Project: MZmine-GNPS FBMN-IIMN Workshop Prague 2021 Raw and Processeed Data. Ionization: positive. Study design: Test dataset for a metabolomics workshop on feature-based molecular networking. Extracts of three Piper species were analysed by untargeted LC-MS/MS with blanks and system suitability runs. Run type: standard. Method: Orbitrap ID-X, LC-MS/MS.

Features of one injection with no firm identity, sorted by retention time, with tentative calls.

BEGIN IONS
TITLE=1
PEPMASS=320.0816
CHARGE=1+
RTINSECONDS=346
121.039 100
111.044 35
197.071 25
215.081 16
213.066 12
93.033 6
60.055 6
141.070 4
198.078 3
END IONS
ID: No formula scored well. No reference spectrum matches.

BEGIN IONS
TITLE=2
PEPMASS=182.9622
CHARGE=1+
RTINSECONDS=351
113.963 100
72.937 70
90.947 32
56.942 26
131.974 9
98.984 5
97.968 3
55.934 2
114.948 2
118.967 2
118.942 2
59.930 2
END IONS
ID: Likely inorganic or metal-containing ion.

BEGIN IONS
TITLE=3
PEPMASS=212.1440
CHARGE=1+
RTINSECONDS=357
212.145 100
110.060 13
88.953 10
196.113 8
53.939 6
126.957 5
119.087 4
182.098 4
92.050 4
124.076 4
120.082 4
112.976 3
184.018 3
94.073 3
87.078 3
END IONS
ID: No formula scored well. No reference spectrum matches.
